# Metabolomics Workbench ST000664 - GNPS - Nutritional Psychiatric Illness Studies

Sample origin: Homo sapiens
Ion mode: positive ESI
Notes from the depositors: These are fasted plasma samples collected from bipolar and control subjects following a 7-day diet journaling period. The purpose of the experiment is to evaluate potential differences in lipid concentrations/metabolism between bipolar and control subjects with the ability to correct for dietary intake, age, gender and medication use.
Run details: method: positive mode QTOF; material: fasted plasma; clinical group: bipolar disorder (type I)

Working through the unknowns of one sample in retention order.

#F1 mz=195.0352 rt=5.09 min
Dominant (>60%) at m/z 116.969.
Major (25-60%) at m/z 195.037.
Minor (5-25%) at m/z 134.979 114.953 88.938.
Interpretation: Likely inorganic or metal-containing ion. Confidence 0.80.

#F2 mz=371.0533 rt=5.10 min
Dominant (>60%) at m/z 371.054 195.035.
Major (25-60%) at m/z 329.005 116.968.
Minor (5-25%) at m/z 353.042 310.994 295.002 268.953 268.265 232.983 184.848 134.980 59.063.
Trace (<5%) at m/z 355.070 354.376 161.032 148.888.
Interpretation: Likely metal adduct ion. Confidence 0.78.

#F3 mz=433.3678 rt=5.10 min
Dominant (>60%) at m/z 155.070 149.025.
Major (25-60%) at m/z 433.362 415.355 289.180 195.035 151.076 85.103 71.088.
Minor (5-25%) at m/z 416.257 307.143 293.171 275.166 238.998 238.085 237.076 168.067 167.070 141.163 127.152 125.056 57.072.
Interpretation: Best ion formula, uncertain: C28H49O3+.

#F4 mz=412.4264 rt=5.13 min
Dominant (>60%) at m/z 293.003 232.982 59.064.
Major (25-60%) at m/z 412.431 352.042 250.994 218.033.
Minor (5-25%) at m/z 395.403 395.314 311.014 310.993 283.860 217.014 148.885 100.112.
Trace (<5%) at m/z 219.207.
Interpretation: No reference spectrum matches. Formula: undetermined. Neutral losses: NH3 to 395.403. By mass alone: 100.112 C6H14N+.

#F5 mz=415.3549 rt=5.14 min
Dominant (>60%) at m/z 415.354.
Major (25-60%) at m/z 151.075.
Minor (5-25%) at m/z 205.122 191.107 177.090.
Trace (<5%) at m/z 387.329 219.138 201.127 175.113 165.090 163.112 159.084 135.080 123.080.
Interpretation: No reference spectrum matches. Tentative formulas, best first: C28H47O2+ (84% of fragment height); C23H47N2O4+ (79% of fragment height). Assuming C28H47O2+: peaks explained: 387.329 C26H43O2+, 219.138 C14H19O2+, 205.122 C13H17O2+, 201.127 C14H17O+, 191.107 C12H15O2+, 177.090 C11H13O2+, 175.113 C12H15O+, 165.090 C10H13O2+, 163.112 C11H15O+, 151.075 C9H11O2+, 135.080 C9H11O+, 123.080 C8H11O+.

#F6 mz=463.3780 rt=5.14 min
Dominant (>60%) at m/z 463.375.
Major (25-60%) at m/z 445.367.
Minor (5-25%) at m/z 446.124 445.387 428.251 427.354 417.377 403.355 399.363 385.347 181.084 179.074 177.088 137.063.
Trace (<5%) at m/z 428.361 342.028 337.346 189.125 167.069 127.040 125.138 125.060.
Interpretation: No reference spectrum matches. Formula: undetermined. Neutral losses: H2O to 445.367, CH2O2 + H2O to 399.363. By mass alone: 127.040 C6H7O3+.

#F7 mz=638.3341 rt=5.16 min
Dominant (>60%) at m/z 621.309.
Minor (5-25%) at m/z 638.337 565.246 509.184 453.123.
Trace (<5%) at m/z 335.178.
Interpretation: Best ion formula, uncertain: C33H54NO7P2+. Confidence 0.59.
Candidates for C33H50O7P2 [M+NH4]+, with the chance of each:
- 39% CC(C)(C)c1ccc(OP2OCC3(CO2)COP(=O)(Oc2ccc(C(C)(C)C)cc2C(C)(C)C)OC3)c(C(C)(C)C)c1
- 61% other
Annotated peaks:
- 638.337 = C33H54NO7P2+ precursor
- 621.309 = C33H51O7P2+ (NH3 lost)
- 565.246 = C29H43O7P2+ (C4H11N lost)
- 509.184 = C25H35O7P2+
- 453.123 = C21H27O7P2+

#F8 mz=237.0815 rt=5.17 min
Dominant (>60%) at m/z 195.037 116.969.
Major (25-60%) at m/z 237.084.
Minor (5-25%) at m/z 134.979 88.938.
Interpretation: Likely calcium adduct ion: CaC8H21O3S+. Confidence 0.93.

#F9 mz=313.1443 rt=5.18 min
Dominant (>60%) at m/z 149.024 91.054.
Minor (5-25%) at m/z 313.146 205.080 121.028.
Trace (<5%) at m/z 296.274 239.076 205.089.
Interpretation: Likely Benzyl butyl phthalate, CCCCOC(=O)c1ccccc1C(=O)OCc1ccccc1 or a close isomer (C19H20O4, [M+H]+). Likely class: Benzene and substituted derivatives. Confidence 0.81.
Candidates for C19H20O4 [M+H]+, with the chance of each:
- 46% Benzyl butyl phthalate, CCCCOC(=O)c1ccccc1C(=O)OCc1ccccc1
- 54% other
Annotated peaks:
- 313.146 = C19H21O4+ precursor
- 149.024 = C8H5O3+
- 121.028 = C7H5O2+
- 91.054 = C7H7+

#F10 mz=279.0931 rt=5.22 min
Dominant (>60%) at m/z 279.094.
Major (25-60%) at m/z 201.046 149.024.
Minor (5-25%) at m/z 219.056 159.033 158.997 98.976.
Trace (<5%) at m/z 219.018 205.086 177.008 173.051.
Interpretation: [M+H]+ of C18H15OP: Triphenylphosphine oxide, O=P(c1ccccc1)(c1ccccc1)c1ccccc1, or an isomer much like it.

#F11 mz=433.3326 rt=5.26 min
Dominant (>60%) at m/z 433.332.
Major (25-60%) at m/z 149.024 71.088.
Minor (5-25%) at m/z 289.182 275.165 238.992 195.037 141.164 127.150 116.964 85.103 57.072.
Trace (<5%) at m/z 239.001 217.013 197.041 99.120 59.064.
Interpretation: Likely formula C27H44O4 ([M+H]+, ion C27H45O4+). A better scan would help confirm this. Confidence 0.87.
Annotated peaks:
- 433.332 = C27H45O4+ precursor
- 289.182 = C18H25O3+
- 275.165 = C17H23O3+
- 149.024 = C8H5O3+
- 141.164 = C10H21+
- 85.103 = C6H13+

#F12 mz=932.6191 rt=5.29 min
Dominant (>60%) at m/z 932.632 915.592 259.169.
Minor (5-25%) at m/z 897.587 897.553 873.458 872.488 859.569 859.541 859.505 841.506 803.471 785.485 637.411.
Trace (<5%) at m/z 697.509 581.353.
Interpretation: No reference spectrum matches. Formula: undetermined. Neutral losses: NH3 to 915.592, H2O + NH3 to 897.587.

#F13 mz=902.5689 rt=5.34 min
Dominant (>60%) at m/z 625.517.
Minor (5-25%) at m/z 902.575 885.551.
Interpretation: Likely formula C47H81O13P ([M+NH4]+, ion C47H85NO13P+). Likely class: Glycerophospholipids. Confidence 0.82.
Annotated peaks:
- 902.575 = C47H85NO13P+ precursor
- 885.551 = C47H82O13P+ (NH3 lost)

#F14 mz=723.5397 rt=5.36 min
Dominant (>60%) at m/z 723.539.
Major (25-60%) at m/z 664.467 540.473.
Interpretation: Tentatively the lipid SM 34:2;O2 (C39H77N2O6P, [M+Na]+). Confidence 0.55.
Annotated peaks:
- 723.539 = C39H77N2NaO6P+ precursor
- 664.467 = C36H68NNaO6P+ (C3H9N lost)

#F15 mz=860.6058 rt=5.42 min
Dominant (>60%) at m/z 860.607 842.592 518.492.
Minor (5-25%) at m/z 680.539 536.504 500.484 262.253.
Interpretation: The ion is C46H86NO13+. Likely class: Sphingolipids. Confidence 1.00.
Annotated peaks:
- 860.607 = C46H86NO13+ precursor
- 536.504 = C34H66NO3+
- 518.492 = C34H64NO2+
- 500.484 = C34H62NO+
- 262.253 = C18H32N+

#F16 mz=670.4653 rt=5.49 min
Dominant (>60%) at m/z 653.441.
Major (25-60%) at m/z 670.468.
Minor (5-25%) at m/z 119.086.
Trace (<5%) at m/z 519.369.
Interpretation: Likely formula C40H60O7 ([M+NH4]+, ion C40H64NO7+). Confidence 0.79.
Candidates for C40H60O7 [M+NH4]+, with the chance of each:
- 30% CCCCCCCCCCCCCCCCCC(=O)OCC(O)C1OC(c2ccc(C)cc2)OC2COC(c3ccc(C)cc3)OC21
- 3% CCCCCCCCCCCCCCCCCC(=O)OCC(O)C1OC(c2ccc(C)c(C)c2)OC2COC(c3ccccc3)OC21 (in silico)
- 3% CCCCCCCCCCCCCCCC(=O)OCC(O)C1OC(c2ccc(CC)cc2)OC2COC(c3ccc(CC)cc3)OC21 (in silico)
- 64% other
Annotated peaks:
- 670.468 = C40H64NO7+ precursor
- 653.441 = C40H61O7+ (NH3 lost)
- 519.369 = C31H51O6+
- 119.086 = C9H11+

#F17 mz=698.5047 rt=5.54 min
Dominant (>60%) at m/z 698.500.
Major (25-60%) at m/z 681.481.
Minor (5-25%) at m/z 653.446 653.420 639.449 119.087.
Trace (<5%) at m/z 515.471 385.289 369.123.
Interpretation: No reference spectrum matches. Tentative formulas, best first: C41H68N3O6+ (85% of fragment height). Neutral losses: NH3 to 681.481, C2H7N to 653.446. By mass alone: 119.087 C9H11+.

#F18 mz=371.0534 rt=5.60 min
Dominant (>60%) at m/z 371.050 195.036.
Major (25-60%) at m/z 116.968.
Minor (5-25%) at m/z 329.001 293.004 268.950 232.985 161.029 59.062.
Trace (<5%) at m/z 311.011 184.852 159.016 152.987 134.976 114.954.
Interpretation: Likely metal adduct ion. Confidence 0.78.

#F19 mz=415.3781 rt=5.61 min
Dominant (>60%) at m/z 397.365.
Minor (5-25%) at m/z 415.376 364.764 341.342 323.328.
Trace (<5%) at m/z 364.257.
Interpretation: The ion is C25H51O4+. A better scan would help confirm this.

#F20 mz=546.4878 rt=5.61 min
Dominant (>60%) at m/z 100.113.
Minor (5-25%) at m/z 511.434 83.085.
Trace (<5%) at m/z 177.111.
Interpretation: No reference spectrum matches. Tentative formulas, best first: C35H64NO3+ (72% of fragment height). The first would be C35H63NO3 as [M+H]+. Assuming C35H64NO3+: fragment formulas: 100.113 C6H14N+, 83.085 C6H11+.

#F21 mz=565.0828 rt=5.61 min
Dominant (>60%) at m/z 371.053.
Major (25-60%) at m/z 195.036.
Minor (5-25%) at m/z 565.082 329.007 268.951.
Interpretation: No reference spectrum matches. Tentative formulas, best first: C16H27N2O16P2+ (96% of fragment height).

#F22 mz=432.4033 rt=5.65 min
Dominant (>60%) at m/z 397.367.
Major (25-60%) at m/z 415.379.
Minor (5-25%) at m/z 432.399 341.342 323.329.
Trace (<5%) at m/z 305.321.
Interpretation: Tentatively the lipid MG 22:0 (C25H50O4, [M+NH4]+). Confidence 0.66.
Annotated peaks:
- 415.379 = C25H51O4+ (NH3 lost)
- 397.367 = C25H49O3+ (H2O + NH3 lost)
- 341.342 = C22H45O2+ (C3H9NO2 lost)
- 323.329 = C22H43O+
- 305.321 = C22H41+
